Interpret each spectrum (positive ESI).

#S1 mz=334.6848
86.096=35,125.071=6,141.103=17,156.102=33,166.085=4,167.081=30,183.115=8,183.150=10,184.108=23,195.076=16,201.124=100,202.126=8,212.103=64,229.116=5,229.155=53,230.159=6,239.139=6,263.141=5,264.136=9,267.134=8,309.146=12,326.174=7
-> Small ions: 86.096 C5H12N+. RT = 2.6 min

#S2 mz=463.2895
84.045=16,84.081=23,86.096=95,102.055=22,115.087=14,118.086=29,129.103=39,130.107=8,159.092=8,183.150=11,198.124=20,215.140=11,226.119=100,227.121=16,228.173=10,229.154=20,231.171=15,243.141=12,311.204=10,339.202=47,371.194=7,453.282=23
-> Small ions: 129.103 C6H13N2O+, 118.086 C5H12NO2+, 115.087 C5H11N2O+, 102.055 C4H8NO2+, 86.096 C5H12N+, 84.081 C5H10N+, 84.045 C4H6NO+. RT = 2.6 min

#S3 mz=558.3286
98.059=4,126.055=6 [C6H8NO2+],171.150=8 [C9H19N2O+],195.112=4 [C10H15N2O2+],199.143=4,263.139=100 [C14H19N2O3+],264.142=19,360.192=97 [C19H26N3O4+],361.195=20,362.198=4
-> Likely CC(C)C(N)C(=O)NC(C(=O)N1CCCC1C(=O)N1CCCC1C(=O)NC(Cc1ccccc1)C(=O)O)C(C)C or a close isomer (C29H43N5O6, [M+H]+). (p = 0.78). RT = 2.7 min.
Candidates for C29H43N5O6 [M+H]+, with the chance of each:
CC(C)C(N)C(=O)NC(C(=O)N1CCCC1C(=O)N1CCCC1C(=O)NC(Cc1ccccc1)C(=O)O)C(C)C: 0.78
other: 0.22

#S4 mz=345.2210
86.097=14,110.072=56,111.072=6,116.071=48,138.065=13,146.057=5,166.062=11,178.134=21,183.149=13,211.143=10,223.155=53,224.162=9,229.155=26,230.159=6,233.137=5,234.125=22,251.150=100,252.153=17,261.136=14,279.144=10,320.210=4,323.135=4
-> Probably not a sample metabolite as such: magnesium adduct ion, MgC13H34N2O5Na+. (p = 0.51). RT = 2.7 min

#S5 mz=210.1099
81.072=9,98.057=26 [C3H9NNaO+],99.063=21,103.054=21 [C8H7+],108.012=9,110.060=14 [C6H8NO+],114.091=20 [C6H12NO+],117.067=12,119.069=10,120.080=100 [C8H10N+],121.059=9,124.114=11,131.068=9,138.126=26,139.112=14 [C9H15O+],150.101=12,151.108=9,152.105=10 [C7H15NNaO+],154.073=10,163.074=9,163.089=12,163.123=27
-> Likely formula C9H17NO3 ([M+Na]+, ion C9H17NNaO3+). This ion alone may not settle the call. (p = 0.72). RT = 2.8 min

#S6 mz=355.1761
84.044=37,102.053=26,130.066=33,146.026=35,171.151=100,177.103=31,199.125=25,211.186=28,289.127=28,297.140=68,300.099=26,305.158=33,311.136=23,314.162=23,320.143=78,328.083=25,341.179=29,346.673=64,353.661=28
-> Ion formula probably C19H23N4O3+. A better scan would help confirm this. Some main peaks are unassigned, so the spectrum may be mixed. RT = 2.9 min

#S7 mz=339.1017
86.991=13 [C3H3OS+],100.022=29 [C4H6NS+],112.106=4,119.059=6,120.081=15 [C8H10N+],120.980=4,125.068=6,132.065=4,133.079=5 [C5H13N2S+],146.027=100 [C5H8NO2S+],146.064=7 [C6H12NOS+],147.028=6,157.093=5,167.121=4,215.113=5,218.064=4,219.096=5 [C12H15N2S+],227.075=6 [C11H15O3S+],242.086=6 [C11H16NO3S+],247.113=8,282.054=5,313.197=4
-> Likely formula C15H18N2O5S ([M+H]+, ion C15H19N2O5S+). A better scan would help confirm this. (p = 0.79). RT = 2.9 min

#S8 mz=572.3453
86.096=45 [C5H12N+],110.071=26 [C5H8N3+],116.070=30 [C5H10NO2+],120.082=52 [C8H10N+],129.100=14,136.077=21,169.134=50 [C9H17N2O+],183.148=17,187.109=27,195.111=23 [C8H13N5O+•],197.128=40 [C10H17N2O2+],211.144=15 [C11H19N2O2+],213.086=13,217.135=50 [C13H17N2O+],245.129=73 [C14H17N2O2+],279.169=37,342.184=20 [C21H26O4+•],360.188=27 [C14H26N5O6+],376.222=44 [C20H30N3O4+],441.239=11 [C25H33N2O5+],473.276=100 [C25H37N4O5+],474.283=29 [C27H40NO6+]
-> [M+H]+ of C30H45N5O6; a weak lead is CC(C)CC(NC(=O)C(Cc1ccccc1)NC(=O)C1CCCN1C(=O)C1CCCN1C(=O)C(N)C(C)C)C(=O)O or something close to it. (p = 0.51). RT = 3.0 min.
Candidates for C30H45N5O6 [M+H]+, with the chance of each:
CC(C)CC(NC(=O)C(Cc1ccccc1)NC(=O)C1CCCN1C(=O)C1CCCN1C(=O)C(N)C(C)C)C(=O)O: 0.17
CCC(C)C(NC(=O)C(Cc1ccccc1)NC(=O)C1CCCN1C(=O)C1CCCN1C(=O)C(N)C(C)C)C(=O)O (in silico): 0.04
other: 0.79

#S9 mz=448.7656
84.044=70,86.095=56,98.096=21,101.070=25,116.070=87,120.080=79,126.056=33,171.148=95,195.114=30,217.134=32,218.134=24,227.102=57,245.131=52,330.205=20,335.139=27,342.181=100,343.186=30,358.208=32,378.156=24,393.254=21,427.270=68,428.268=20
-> Small ions: 120.080 C8H10N+, 116.070 C5H10NO2+, 101.070 C4H9N2O+, 98.096 C6H12N+, 86.095 C5H12N+, 84.044 C4H6NO+. RT = 3.0 min

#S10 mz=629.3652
86.096=87 [C5H12N+],110.071=31 [C5H8N3+],120.081=53 [C8H10N+],127.086=32 [C6H11N2O+],129.104=38,136.076=38 [C8H10NO+],155.080=39 [C5H9N5O+•],183.149=100 [C10H19N2O+],209.123=35 [C6H17N4O4+],211.143=40 [C11H19N2O2+],213.122=65 [C10H17N2O3+],217.135=36 [C13H17N2O+],229.155=36 [C11H21N2O3+],230.117=57 [C14H16NO2+],302.158=30,312.192=26 [C15H26N3O4+],328.222=74,329.226=36,330.213=30 [C14H28N5O4+],340.196=29,341.179=26 [C10H25N6O7+],371.206=29
-> Ion formula probably C32H49N6O7+. A better scan would help confirm this. (p = 0.77). RT = 3.0 min.
Candidates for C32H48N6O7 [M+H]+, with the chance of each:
CCC(C)C(NC(=O)C1CCCN1C(=O)C(Cc1ccccc1)NC(=O)C1CCCN1C(=O)CN)C(=O)NC(C(=O)O)C(C)C: 0.14
CCC(C)C(NC(=O)C(NC(=O)C1CCCN1C(=O)C(Cc1ccccc1)NC(=O)C1CCCN1C(=O)CN)C(C)C)C(=O)O: 0.03
other: 0.83

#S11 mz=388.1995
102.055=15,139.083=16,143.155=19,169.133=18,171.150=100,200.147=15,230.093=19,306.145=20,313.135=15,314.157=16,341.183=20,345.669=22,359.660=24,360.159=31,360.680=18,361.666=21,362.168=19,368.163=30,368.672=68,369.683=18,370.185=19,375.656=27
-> Small ions: 171.150 C9H19N2O+, 143.155 C8H19N2+, 102.055 C4H8NO2+. RT = 3.1 min

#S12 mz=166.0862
77.038=5 [C6H5+ phenyl],84.959=11,91.055=7 [C7H7+ benzyl/tropylium],93.071=6,95.049=5 [C6H7O+],103.054=35 [C8H7+],104.057=8,120.081=100 [C8H10N+ phenylalanine immonium],121.081=8
-> [M+H]+ of C9H11NO2, probably Phenylalanine, NC(Cc1ccccc1)C(=O)O. A better scan would help confirm this. (p = 0.78). RT = 3.4 min.
Candidates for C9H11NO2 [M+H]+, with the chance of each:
Phenylalanine, NC(Cc1ccccc1)C(=O)O: 0.78
other: 0.22

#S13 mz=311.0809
92.049=20 [C6H6N+],108.044=43 [C6H6NO+],127.050=5 [C5H7N2O2+],154.061=8 [C6H8N3O2+],155.069=6,156.011=45 [C6H6NO2S+],156.077=100 [C6H10N3O2+],157.078=7,173.058=7,218.023=11 [C6H8N3O4S+],230.080=6,245.103=17 [C12H13N4O2+],311.081=28 [C12H15N4O4S+ (precursor)]
-> [M+H]+ of C12H14N4O4S, probably Sulfadimethoxine, COc1cc(NS(=O)(=O)c2ccc(N)cc2)nc(OC)n1. (p = 0.79). RT = 3.4 min.
Candidates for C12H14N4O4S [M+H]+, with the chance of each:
Sulfadimethoxine, COc1cc(NS(=O)(=O)c2ccc(N)cc2)nc(OC)n1: 0.79
sulphamoprine, COc1cc(OC)nc(NS(=O)(=O)c2ccc(N)cc2)n1: 0.09
Sulfadoxine, COc1ncnc(NS(=O)(=O)c2ccc(N)cc2)c1OC: 0.05
other: 0.07

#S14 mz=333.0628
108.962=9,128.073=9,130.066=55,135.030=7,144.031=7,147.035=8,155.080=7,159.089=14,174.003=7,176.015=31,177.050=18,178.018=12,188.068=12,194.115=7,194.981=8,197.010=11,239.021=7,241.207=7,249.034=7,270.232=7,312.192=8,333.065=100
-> Small ions: 130.066 C9H8N+. RT = 3.4 min

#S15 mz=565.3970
99.055=2 [C4H7N2O+],112.087=2 [C5H10N3+],135.119=2,148.078=2,158.094=5,159.088=2 [C5H11N4O2+],165.122=2,175.118=11 [C6H15N4O2+],195.126=2 [C11H17NO2+•],198.089=2,230.160=2,233.185=2 [C11H25N2O3+],254.044=2 [C14H8NO4+],293.224=2 [C17H29N2O2+],309.159=2 [C19H21N2O2+],337.257=2,344.187=2,410.226=2 [C20H32N3O6+],547.387=8 [C30H51N4O5+],548.380=3,563.215=2,565.396=100 [C30H53N4O6+ (precursor)]
-> [M+H]+ of C30H52N4O6; a weak lead is Arg-CA, CC(CCC(=O)NC(CCCNC(=N)N)C(=O)O)C1CCC2C3C(O)CC4CC(O)CCC4(C)C3CC(O)C12C or something close to it. A better scan would help confirm this. (p = 0.62). RT = 3.5 min

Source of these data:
Organism: Fusobacterium ulcerans
MS platform: maXis
Material: bacterial culture
Time: 72 h anaerobic incubation
Method: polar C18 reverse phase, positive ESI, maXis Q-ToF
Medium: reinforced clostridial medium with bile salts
Extract: methanol
Strain: Fusobacterium ulcerans, 12_1B
Study: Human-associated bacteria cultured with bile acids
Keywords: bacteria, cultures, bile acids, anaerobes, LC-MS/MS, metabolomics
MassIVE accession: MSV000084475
